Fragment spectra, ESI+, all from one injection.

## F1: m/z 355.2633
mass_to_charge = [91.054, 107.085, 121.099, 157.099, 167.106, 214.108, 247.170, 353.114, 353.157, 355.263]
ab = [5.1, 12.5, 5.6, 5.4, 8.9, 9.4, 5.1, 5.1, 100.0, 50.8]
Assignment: The ion is C24H35O2+. A better scan would help confirm this. Some main peaks are unassigned, so the spectrum may be mixed. Retention 238 s.

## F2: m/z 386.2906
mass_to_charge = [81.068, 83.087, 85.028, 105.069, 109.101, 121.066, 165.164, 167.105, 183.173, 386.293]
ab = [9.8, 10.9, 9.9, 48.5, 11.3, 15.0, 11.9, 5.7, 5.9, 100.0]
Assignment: By mass alone: 165.164 C12H21+, 109.101 C8H13+, 85.028 C4H5O2+. No formula scored well. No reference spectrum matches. Retention 242 s.

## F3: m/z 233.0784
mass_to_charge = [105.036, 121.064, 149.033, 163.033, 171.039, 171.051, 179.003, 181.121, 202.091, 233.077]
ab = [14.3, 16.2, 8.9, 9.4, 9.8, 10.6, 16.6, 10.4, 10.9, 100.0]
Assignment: The ion is C11H14NaO4+. Another ion of the same compound would help confirm this. Retention 243 s.

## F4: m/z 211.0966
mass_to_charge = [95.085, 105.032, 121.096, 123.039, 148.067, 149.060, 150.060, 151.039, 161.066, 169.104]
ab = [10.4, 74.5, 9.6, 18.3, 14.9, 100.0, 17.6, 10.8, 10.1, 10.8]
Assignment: C11H15O4+; most likely C11H14O4 as [M+H]+. No structure assigned. Retention 243 s.

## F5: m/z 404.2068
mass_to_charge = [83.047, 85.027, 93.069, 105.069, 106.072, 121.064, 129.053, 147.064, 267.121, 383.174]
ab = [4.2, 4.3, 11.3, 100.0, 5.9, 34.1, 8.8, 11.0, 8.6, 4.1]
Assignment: C23H26N5O2+; most likely C23H25N5O2 as [M+H]+. No structure assigned. A better scan would help confirm this. Estimated probability 0.81. Retention 244 s.
Peak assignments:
121.064 C8H9O+
105.069 C8H9+
93.069 C7H9+

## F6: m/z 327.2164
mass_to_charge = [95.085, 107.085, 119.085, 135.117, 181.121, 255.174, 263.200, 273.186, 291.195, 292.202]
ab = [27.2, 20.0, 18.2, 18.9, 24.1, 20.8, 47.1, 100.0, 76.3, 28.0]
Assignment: C18H31O5+; most likely C18H30O5 as [M+H]+. No structure assigned. Estimated probability 0.81. Retention 244 s.
Peak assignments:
292.202 C18H28O3+•
291.195 C18H27O3+ (loss of 2 H2O)
263.200 C17H27O2+ (loss of CH2O2 + H2O)
255.174 C18H23O+ (loss of H8O4)
181.121 C11H17O2+
135.117 C10H15+
119.085 C9H11+
107.085 C8H11+
95.085 C7H11+

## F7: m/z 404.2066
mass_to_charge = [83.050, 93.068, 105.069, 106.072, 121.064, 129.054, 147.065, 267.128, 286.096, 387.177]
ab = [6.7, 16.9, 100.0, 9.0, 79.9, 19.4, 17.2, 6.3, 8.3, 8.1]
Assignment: The ion is C23H26N5O2+. A better scan would help confirm this. Retention 244 s.

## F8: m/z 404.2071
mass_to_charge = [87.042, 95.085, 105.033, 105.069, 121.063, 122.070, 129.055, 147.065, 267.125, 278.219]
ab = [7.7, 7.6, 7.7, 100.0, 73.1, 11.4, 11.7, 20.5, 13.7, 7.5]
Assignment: C23H26N5O2+; most likely C23H25N5O2 as [M+H]+. No structure assigned. A better scan would help confirm this. Estimated probability 0.82. Retention 245 s.
Peak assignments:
267.125 C17H17NO2+•
105.069 C8H9+
105.033 C7H5O+
95.085 C7H11+

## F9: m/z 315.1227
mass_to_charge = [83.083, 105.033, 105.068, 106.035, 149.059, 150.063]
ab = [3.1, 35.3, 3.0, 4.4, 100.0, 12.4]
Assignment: [M+H]+ of C18H18O5; a weak lead is Diethylene glycol dibenzoate, O=C(OCCOCCOC(=O)c1ccccc1)c1ccccc1 or something close to it. A better scan would help confirm this. Estimated probability 0.69. Retention 245 s.
Possible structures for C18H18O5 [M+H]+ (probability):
Diethylene glycol dibenzoate, O=C(OCCOCCOC(=O)c1ccccc1)c1ccccc1 0.35
2-[2-(2-benzoyloxyethoxy)ethyl]benzoic acid, O=C(OCCOCCc1ccccc1C(=O)O)c1ccccc1 0.04
other 0.61
Peak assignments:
149.059 C9H9O2+
105.033 C7H5O+

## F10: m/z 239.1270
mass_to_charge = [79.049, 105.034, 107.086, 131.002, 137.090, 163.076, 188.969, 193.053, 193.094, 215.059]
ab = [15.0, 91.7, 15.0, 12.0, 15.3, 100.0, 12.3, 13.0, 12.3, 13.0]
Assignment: The ion is C13H19O4+. A better scan would help confirm this. Retention 246 s.

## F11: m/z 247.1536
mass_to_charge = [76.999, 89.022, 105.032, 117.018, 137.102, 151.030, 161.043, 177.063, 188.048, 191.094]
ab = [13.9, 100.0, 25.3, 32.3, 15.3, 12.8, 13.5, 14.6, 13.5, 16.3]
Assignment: Ion formula probably C12H23O5+. Some main peaks are unassigned, so the spectrum may be mixed. Retention 246 s.

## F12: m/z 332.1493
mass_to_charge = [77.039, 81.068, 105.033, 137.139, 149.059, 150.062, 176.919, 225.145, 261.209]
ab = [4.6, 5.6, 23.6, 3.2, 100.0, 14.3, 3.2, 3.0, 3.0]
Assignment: The ion is C18H22NO5+. A better scan would help confirm this. Estimated probability 0.95. Retention 248 s.
Peak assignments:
149.059 C9H9O2+
105.033 C7H5O+
77.039 C6H5+

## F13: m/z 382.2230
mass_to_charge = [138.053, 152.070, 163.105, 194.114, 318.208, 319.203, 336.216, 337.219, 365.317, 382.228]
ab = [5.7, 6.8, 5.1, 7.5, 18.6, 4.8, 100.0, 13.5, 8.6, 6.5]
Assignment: Ion formula probably C20H32NO6+. Estimated probability 0.83. Retention 249 s.
Peak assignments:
336.216 C19H30NO4+ (loss of CH2O2)
152.070 C8H10NO2+

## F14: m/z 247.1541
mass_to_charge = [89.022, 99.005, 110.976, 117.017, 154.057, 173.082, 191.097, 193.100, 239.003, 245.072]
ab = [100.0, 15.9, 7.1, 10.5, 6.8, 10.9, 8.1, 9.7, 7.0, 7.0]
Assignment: C12H23O5+; most likely C12H22O5 as [M+H]+. No structure assigned. A better scan would help confirm this. Estimated probability 0.79. Retention 251 s.
Possible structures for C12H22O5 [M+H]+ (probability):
butyl 2-(2-butoxy-2-oxoethoxy)acetate, CCCCOC(=O)COCC(=O)OCCCC 0.16
dibutyl (s)-malate, CCCCOC(=O)CC(O)C(=O)OCCCC 0.15
other 0.69
Peak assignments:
117.017 C4H5O4+
89.022 C3H5O3+

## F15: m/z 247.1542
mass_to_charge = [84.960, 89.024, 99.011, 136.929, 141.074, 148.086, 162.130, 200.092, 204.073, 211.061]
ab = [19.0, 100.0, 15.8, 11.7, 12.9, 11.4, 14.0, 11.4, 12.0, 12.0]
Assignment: C12H23O5+; most likely C12H22O5 as [M+H]+. No structure assigned. Some main peaks are unassigned, so the spectrum may be mixed. Retention 252 s.

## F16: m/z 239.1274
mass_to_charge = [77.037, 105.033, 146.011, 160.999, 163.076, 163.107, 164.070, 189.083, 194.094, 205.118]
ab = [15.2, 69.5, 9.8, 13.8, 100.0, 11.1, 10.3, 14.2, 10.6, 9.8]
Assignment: C13H19O4+; most likely C13H18O4 as [M+H]+. No structure assigned. Likely class: Benzene and substituted derivatives. A better scan would help confirm this. Estimated probability 0.93. Retention 254 s.
Possible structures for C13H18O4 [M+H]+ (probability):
1-(2-hydroxypropoxy)propan-2-yl benzoate, CC(O)COCC(C)OC(=O)c1ccccc1 0.30
3-(3-hydroxypropoxy)propyl benzoate, O=C(OCCCOCCCO)c1ccccc1 0.11
2-(2-hydroxypropoxy)propyl benzoate, CC(O)COC(C)COC(=O)c1ccccc1 0.05
1-(1-hydroxypropan-2-yloxy)propan-2-yl benzoate, CC(CO)OCC(C)OC(=O)c1ccccc1 0.05
2-(1-hydroxypropan-2-yloxy)propyl benzoate, CC(CO)OC(C)COC(=O)c1ccccc1 0.03
other 0.46
Peak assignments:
194.094 C11H14O3+•
163.076 C10H11O2+ (loss of C3H8O2)
105.033 C7H5O+
77.037 C6H5+

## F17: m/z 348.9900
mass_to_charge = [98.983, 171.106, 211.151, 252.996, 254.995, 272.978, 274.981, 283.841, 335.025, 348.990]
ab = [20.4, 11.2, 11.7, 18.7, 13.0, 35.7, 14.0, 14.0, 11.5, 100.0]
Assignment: Ion formula probably C9H18Cl3NaO4P+. A better scan would help confirm this. Retention 256 s.

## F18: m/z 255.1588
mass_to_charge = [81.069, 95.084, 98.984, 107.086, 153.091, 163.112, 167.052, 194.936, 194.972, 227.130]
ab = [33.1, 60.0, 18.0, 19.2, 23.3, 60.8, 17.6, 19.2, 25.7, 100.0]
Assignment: Ion formula probably C14H23O4+. Some main peaks are unassigned, so the spectrum may be mixed. Retention 256 s.

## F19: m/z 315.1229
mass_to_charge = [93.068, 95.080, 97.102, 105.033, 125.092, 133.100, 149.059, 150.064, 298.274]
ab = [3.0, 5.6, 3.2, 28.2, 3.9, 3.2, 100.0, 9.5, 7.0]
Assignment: [M+H]+ of C18H18O5; a weak lead is Diethylene glycol dibenzoate, O=C(OCCOCCOC(=O)c1ccccc1)c1ccccc1 or something close to it. A better scan would help confirm this. Estimated probability 0.66. Retention 257 s.
Possible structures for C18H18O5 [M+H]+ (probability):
Diethylene glycol dibenzoate, O=C(OCCOCCOC(=O)c1ccccc1)c1ccccc1 0.39
other 0.61
Peak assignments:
149.059 C9H9O2+
105.033 C7H5O+

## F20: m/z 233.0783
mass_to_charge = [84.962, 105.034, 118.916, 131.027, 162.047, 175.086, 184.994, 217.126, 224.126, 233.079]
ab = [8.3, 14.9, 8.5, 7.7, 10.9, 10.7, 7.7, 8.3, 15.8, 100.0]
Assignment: Ion formula probably C11H14NaO4+. A better scan would help confirm this. Retention 258 s.

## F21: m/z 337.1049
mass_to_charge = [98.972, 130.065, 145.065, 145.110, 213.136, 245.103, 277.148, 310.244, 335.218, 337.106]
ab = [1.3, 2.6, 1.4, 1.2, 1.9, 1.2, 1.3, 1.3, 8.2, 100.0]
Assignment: Ion formula probably C18H18NaO5+. Another ion of the same compound would help confirm this. Retention 260 s.

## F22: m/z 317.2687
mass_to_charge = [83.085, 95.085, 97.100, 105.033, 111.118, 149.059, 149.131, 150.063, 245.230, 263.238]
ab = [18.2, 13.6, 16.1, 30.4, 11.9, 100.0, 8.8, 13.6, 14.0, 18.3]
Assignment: The ion is C18H37O4+. A better scan would help confirm this. Retention 260 s.

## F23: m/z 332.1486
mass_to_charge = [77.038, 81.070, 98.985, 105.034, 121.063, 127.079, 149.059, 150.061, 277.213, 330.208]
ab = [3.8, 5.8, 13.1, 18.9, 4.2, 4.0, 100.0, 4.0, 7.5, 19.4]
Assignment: Ion formula probably C18H22NO5+. Estimated probability 0.80. Retention 261 s.
Peak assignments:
149.059 C9H9O2+
81.070 C6H9+

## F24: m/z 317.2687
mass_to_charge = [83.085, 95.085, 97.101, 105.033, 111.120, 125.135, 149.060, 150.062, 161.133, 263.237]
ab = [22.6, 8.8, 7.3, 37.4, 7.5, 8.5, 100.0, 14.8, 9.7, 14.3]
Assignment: C18H37O4+; most likely C18H36O4 as [M+H]+. No structure assigned. Retention 261 s.

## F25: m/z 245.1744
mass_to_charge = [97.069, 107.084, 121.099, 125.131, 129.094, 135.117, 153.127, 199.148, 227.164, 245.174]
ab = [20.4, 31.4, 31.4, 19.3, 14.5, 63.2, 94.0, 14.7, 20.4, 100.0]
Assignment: The ion is C13H25O4+. Retention 261 s.

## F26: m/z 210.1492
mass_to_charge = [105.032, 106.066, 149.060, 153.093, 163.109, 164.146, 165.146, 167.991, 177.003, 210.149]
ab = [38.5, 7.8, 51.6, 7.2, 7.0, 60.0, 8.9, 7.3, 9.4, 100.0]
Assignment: Ion formula probably C12H20NO2+. Retention 262 s.

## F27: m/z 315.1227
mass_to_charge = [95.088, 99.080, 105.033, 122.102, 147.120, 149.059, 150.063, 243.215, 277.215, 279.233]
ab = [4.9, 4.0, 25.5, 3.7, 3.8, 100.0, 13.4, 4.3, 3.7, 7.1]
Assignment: [M+H]+ of C18H18O5; a weak lead is Diethylene glycol dibenzoate, O=C(OCCOCCOC(=O)c1ccccc1)c1ccccc1 or something close to it. A better scan would help confirm this. Estimated probability 0.54. Retention 263 s.
Possible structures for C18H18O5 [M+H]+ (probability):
Diethylene glycol dibenzoate, O=C(OCCOCCOC(=O)c1ccccc1)c1ccccc1 0.40
other 0.60
Peak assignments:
149.059 C9H9O2+
105.033 C7H5O+

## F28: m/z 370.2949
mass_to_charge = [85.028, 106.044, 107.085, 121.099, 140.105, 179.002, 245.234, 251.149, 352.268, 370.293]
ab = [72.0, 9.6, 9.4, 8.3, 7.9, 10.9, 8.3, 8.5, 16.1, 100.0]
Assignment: The ion is C21H40NO4+. Retention 265 s.

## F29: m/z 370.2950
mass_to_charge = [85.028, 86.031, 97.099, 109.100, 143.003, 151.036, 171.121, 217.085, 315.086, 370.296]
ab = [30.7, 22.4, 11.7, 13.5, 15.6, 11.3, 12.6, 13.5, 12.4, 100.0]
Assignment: The ion is C21H40NO4+. Retention 266 s.

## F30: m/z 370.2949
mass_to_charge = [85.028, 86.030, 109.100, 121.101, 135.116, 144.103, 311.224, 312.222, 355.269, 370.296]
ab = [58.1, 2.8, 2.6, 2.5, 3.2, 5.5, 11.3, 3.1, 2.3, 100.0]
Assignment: The ion is C21H40NO4+. A better scan would help confirm this. Estimated probability 0.97. Retention 267 s.
Peak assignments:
135.116 C10H15+
121.101 C9H13+
109.100 C8H13+
85.028 C4H5O2+

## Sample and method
Organism: Homo sapiens
Acquired on: maXis
Study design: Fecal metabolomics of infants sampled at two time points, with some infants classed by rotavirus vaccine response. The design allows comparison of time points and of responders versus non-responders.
Run details: material: stool; recent antibiotic use: <6 months; extract: ethanol extraction
Dataset: CMI - UVA Fecal Metabolomics 10.11.2018
